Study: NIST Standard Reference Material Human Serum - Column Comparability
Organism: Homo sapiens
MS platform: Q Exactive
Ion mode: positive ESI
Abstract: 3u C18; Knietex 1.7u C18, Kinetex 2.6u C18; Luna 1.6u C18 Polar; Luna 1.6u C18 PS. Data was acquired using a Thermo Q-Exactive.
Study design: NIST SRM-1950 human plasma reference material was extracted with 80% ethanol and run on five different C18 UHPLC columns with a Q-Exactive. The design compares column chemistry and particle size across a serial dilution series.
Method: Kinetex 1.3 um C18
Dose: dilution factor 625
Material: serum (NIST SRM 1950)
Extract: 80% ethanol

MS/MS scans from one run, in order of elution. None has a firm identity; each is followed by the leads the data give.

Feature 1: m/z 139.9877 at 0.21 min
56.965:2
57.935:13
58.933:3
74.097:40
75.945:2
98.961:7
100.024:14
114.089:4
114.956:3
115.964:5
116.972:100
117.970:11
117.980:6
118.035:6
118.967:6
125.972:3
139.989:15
Likely inorganic or metal-containing ion. Confidence 0.80.

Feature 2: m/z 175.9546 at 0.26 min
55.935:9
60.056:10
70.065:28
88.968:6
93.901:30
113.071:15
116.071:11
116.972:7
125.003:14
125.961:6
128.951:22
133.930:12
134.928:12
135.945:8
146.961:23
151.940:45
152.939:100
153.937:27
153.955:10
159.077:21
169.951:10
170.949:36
Likely inorganic or metal-containing ion. Confidence 0.80.

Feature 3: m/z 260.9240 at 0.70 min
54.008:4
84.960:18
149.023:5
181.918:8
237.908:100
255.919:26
Likely inorganic or metal-containing ion. Confidence 0.80.

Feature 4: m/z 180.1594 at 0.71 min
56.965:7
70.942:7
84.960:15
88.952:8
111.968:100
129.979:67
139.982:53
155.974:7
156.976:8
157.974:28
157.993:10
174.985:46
Likely inorganic or metal-containing ion. A better scan would help confirm this. Confidence 0.75.

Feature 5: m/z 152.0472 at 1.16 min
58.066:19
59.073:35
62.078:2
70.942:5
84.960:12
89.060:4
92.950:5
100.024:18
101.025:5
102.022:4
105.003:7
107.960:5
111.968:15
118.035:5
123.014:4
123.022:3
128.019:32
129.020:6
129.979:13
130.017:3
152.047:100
Formula: undetermined. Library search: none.

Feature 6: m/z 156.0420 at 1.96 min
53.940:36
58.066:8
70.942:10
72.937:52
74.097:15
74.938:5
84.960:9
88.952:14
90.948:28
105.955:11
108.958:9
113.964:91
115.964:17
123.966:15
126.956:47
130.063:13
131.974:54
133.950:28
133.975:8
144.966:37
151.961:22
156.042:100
Likely inorganic or metal-containing ion. Confidence 0.80.

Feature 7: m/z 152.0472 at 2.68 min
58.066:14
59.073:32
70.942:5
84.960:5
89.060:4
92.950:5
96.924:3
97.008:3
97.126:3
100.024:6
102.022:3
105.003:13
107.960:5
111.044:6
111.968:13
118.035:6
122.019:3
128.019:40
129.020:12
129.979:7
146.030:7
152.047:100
Formula: undetermined. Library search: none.

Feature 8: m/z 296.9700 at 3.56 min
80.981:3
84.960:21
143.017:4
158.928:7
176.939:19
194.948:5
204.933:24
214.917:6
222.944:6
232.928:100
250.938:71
Likely inorganic or metal-containing ion. Confidence 0.80.

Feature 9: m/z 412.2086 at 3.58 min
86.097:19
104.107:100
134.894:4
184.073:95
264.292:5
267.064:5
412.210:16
A weak lead: LPC 9:1;O, C17H34NO8P, [M+H]+. Confidence 0.73.
Peak formulas, by exact mass: m/z 412.210 precursor | m/z 267.064 C9H16O7P+ | m/z 184.073 C5H15NO4P+ | m/z 104.107 C5H14NO+ | m/z 86.097 C5H12N+

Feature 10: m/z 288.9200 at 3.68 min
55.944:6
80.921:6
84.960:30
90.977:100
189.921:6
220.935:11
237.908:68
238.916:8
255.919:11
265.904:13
Likely inorganic or metal-containing ion. Confidence 0.80.

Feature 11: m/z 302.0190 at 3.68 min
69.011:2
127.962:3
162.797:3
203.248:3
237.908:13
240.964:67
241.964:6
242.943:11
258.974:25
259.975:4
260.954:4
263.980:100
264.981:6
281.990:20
Likely inorganic or metal-containing ion. Confidence 0.80.

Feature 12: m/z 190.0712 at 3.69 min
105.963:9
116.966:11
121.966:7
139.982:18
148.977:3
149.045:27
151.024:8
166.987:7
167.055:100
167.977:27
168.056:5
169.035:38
Likely siloxane background ion. Confidence 0.95.

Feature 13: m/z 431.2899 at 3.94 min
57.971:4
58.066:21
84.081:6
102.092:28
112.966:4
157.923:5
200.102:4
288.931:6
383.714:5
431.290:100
Formula: undetermined. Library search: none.

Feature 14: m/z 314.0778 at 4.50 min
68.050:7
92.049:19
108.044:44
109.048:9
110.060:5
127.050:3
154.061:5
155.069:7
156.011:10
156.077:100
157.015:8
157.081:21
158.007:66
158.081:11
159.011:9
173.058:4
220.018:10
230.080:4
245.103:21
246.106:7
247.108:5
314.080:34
Formula: undetermined. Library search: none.

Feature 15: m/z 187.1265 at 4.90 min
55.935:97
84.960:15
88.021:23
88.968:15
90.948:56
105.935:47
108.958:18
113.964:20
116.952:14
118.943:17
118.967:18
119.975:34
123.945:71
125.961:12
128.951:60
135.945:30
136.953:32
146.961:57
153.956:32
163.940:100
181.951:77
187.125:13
Likely inorganic or metal-containing ion. Confidence 0.80.
